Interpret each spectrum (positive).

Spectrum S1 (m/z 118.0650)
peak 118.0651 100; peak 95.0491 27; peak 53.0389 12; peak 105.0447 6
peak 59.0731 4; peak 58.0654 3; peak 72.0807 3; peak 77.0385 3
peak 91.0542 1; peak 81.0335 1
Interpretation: Ion formula probably C8H8N+. Retention time: 6.7 min.

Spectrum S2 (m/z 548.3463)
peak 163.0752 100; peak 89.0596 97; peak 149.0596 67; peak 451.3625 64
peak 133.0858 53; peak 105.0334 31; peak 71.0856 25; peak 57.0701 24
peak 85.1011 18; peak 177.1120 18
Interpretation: Tentatively CCCCCCCCCCCCOCCOCCOCCOCCOCCOCCOS(=O)(=O)O or a related isomer (C24H50O10S, [M+NH4]+). Estimated probability 0.57. Retention time: 6.7 min.
Fragment ions: 57.0701 C4H9+ | 71.0856 C5H11+ | 85.1011 C6H13+ | 89.0596 C4H9O2+ | 105.0334 C7H5O+ | 133.0858 C6H13O3+ | 149.0596 C9H9O2+ | 163.0752 C10H11O2+ | 177.1120 C8H17O4+ | 451.3625 C24H51O7+ (loss of H3NO3S)
Structure candidates for C24H50O10S [M+NH4]+, most likely first: CCCCCCCCCCCCOCCOCCOCCOCCOCCOCCOS(=O)(=O)O: 0.57 | not listed: 0.43

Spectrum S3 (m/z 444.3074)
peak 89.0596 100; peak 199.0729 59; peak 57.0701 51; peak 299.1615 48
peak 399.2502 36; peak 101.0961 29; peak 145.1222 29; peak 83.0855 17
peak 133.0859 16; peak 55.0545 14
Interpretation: Ion formula probably C20H47NO7P+. Estimated probability 0.51. Retention time: 6.7 min.
Fragment ions: 55.0545 C4H7+ | 57.0701 C4H9+ | 83.0855 C6H11+ | 89.0596 C4H9O2+ | 101.0961 C6H13O+ | 133.0859 C6H13O3+ | 145.1222 C8H17O2+ | 199.0729 C6H16O5P+ | 299.1615 C12H28O6P+ | 399.2502 C18H40O7P+ (loss of C2H7N)

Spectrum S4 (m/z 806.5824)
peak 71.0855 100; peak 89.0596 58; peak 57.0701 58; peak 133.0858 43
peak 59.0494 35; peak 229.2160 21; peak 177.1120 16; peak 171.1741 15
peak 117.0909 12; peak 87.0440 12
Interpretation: Tentatively CCCCCCCCCCCOCCOCCOCCOCCOCCOCCOCCOCCOCCOCCOCCOCCOCCOCCO or a related isomer (C39H80O15, [M+NH4]+). Estimated probability 0.51. Retention time: 6.7 min.
Fragment ions: 57.0701 C4H9+ | 59.0494 C3H7O+ | 71.0855 C5H11+ | 87.0440 C4H7O2+ | 89.0596 C4H9O2+ | 117.0909 C6H13O2+ | 133.0858 C6H13O3+ | 171.1741 C11H23O+ | 177.1120 C8H17O4+ | 229.2160 C14H29O2+
Structure candidates for C39H80O15 [M+NH4]+, most likely first: CCCCCCCCCCCOCCOCCOCCOCCOCCOCCOCCOCCOCCOCCOCCOCCOCCOCCO: 0.38 | not listed: 0.62

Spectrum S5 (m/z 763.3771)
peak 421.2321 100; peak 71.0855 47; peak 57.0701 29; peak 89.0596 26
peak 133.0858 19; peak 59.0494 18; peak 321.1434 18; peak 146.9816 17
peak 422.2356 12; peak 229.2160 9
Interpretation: Small ions: 133.0858 C6H13O3+, 89.0596 C4H9O2+, 71.0855 C5H11+, 59.0494 C3H7O+, 57.0701 C4H9+. Possible markers: 133.0858 (polyethylene glycol unit), 89.0596 (polyethylene glycol unit). Retention time: 6.7 min.

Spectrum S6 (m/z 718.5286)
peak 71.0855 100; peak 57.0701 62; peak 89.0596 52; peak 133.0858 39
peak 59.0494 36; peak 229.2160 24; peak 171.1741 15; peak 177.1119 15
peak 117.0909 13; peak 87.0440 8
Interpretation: Ion formula probably C35H76NO13+. Estimated probability 0.56. Retention time: 6.7 min.
Fragment ions: 57.0701 C4H9+ | 59.0494 C3H7O+ | 71.0855 C5H11+ | 87.0440 C4H7O2+ | 89.0596 C4H9O2+ | 117.0909 C6H13O2+ | 133.0858 C6H13O3+ | 171.1741 C11H23O+ | 177.1119 C8H17O4+ | 229.2160 C14H29O2+
Structure candidates for C35H72O13 [M+NH4]+, most likely first: CCCCCCCCOCC(C)OCC(C)OCC(C)OCCOCCOCCOCCOCCOCCOCCOCCOCCO (in silico): 0.21 | not listed: 0.79

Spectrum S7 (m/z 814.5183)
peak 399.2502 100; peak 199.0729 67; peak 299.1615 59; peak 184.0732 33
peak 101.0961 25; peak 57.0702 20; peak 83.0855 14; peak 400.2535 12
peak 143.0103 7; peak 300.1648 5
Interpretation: Tentatively Tri(butoxyethyl)phosphate, CCCCOCCOP(=O)(OCCOCCCC)OCCOCCCC (C18H39O7P, [2M+NH4]+). This ion alone may not settle the call. Estimated probability 0.58. Retention time: 6.7 min.
Fragment ions: 57.0702 C4H9+ | 83.0855 C6H11+ | 101.0961 C6H13O+ | 143.0103 C2H8O5P+ | 184.0732 C5H15NO4P+ | 199.0729 C6H16O5P+ | 299.1615 C12H28O6P+ | 399.2502 C18H40O7P+

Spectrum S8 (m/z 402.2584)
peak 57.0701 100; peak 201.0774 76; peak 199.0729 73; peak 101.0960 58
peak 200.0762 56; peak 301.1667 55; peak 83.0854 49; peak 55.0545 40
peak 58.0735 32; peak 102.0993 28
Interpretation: Small ions: 101.0960 C6H13O+, 83.0854 C6H11+, 57.0701 C4H9+, 55.0545 C4H7+. Retention time: 6.8 min.

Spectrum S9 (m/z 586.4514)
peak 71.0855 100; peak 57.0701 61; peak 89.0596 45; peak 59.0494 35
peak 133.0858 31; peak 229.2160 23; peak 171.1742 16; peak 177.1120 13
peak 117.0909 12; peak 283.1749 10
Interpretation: Tentatively CCCCCCCCCCCOCCOCCOCCOCCOCCOCCOCCOCCOCCO or a related isomer (C29H60O10, [M+NH4]+). Class: Organooxygen compounds. Estimated probability 0.51. Retention time: 6.8 min.
Fragment ions: 57.0701 C4H9+ | 59.0494 C3H7O+ | 71.0855 C5H11+ | 89.0596 C4H9O2+ | 117.0909 C6H13O2+ | 133.0858 C6H13O3+ | 171.1742 C11H23O+ | 177.1120 C8H17O4+ | 229.2160 C14H29O2+ | 283.1749 C12H27O7+

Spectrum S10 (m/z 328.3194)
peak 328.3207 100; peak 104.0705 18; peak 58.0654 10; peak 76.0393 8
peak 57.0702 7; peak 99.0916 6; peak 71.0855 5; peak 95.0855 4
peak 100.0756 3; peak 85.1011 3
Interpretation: C20H42NO2+; most likely C20H41NO2 as [M+H]+. No structure assigned. Estimated probability 0.75. Retention time: 6.8 min.
Fragment ions: 57.0702 C4H9+ | 58.0654 C3H8N+ | 71.0855 C5H11+ | 76.0393 C2H6NO2+ | 85.1011 C6H13+ | 95.0855 C7H11+ | 100.0756 C5H10NO+ | 104.0705 C4H10NO2+ | 328.3207 C20H42NO2+ precursor

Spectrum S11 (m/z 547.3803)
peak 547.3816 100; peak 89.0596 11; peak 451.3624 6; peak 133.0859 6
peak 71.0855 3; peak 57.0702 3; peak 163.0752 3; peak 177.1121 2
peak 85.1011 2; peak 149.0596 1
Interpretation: C27H56NaO9+; most likely C27H56O9 as [M+Na]+. No structure assigned. Class: Organooxygen compounds. This ion alone may not settle the call. Estimated probability 0.80. Retention time: 6.8 min.
Fragment ions: 57.0702 C4H9+ | 71.0855 C5H11+ | 85.1011 C6H13+ | 89.0596 C4H9O2+ | 133.0859 C6H13O3+ | 149.0596 C9H9O2+ | 163.0752 C10H11O2+ | 177.1121 C8H17O4+ | 451.3624 C24H51O7+ (loss of C3H5NaO2) | 547.3816 C27H56NaO9+ precursor

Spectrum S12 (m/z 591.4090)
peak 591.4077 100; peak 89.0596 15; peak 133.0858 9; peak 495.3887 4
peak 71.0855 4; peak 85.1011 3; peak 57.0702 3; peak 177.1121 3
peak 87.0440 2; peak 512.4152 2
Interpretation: C29H60NaO10+; most likely C29H60O10 as [M+Na]+. No structure assigned. Class: Organooxygen compounds. This ion alone may not settle the call. Estimated probability 0.85. Retention time: 6.8 min.
Fragment ions: 57.0702 C4H9+ | 71.0855 C5H11+ | 85.1011 C6H13+ | 87.0440 C4H7O2+ | 89.0596 C4H9O2+ | 133.0858 C6H13O3+ | 177.1121 C8H17O4+ | 495.3887 C26H55O8+ (loss of C3H5NaO2) | 591.4077 C29H60NaO10+ precursor

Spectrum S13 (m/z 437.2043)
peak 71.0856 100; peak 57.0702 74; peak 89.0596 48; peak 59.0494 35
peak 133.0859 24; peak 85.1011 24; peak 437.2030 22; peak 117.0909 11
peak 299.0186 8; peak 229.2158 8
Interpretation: Small ions: 133.0859 C6H13O3+, 117.0909 C6H13O2+, 89.0596 C4H9O2+, 85.1011 C6H13+, 71.0856 C5H11+, 59.0494 C3H7O+, 57.0702 C4H9+. Possible markers: 133.0859 (polyethylene glycol unit), 89.0596 (polyethylene glycol unit). Ranked ion formulas (unconfirmed): C23H30N2NaO5+ (score 0.09, explains 96%). Retention time: 6.8 min.

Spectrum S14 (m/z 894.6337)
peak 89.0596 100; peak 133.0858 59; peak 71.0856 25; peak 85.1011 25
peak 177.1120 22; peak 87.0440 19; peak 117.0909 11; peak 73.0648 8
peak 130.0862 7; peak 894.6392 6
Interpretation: Tentatively CCCCCCCCCCCOCCOCCOCCOCCOCCOCCOCCOCCOCCOCCOCCOCCOCCOCCOCCOCCO or a related isomer (C43H88O17, [M+NH4]+). Class: Organooxygen compounds. Estimated probability 0.69. Retention time: 6.8 min.
Fragment ions: 71.0856 C5H11+ | 73.0648 C4H9O+ | 85.1011 C6H13+ | 87.0440 C4H7O2+ | 89.0596 C4H9O2+ | 117.0909 C6H13O2+ | 133.0858 C6H13O3+ | 177.1120 C8H17O4+ | 894.6392 C43H92NO17+ precursor
Structure candidates for C43H88O17 [M+NH4]+, most likely first: CCCCCCCCCCCOCCOCCOCCOCCOCCOCCOCCOCCOCCOCCOCCOCCOCCOCCOCCOCCO: 0.69 | not listed: 0.31

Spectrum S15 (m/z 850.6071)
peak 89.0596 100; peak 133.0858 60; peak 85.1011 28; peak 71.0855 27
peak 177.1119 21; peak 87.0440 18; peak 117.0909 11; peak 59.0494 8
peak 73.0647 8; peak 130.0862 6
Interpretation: Tentatively CCCCCCCCCCCOCCOCCOCCOCCOCCOCCOCCOCCOCCOCCOCCOCCOCCOCCOCCO or a related isomer (C41H84O16, [M+NH4]+). Estimated probability 0.52. Retention time: 6.8 min.
Fragment ions: 59.0494 C3H7O+ | 71.0855 C5H11+ | 73.0647 C4H9O+ | 85.1011 C6H13+ | 87.0440 C4H7O2+ | 89.0596 C4H9O2+ | 117.0909 C6H13O2+ | 133.0858 C6H13O3+ | 177.1119 C8H17O4+
Structure candidates for C41H84O16 [M+NH4]+, most likely first: CCCCCCCCCCCOCCOCCOCCOCCOCCOCCOCCOCCOCCOCCOCCOCCOCCOCCOCCO: 0.40 | not listed: 0.60

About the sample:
Acquired on: Q Exactive
Preparation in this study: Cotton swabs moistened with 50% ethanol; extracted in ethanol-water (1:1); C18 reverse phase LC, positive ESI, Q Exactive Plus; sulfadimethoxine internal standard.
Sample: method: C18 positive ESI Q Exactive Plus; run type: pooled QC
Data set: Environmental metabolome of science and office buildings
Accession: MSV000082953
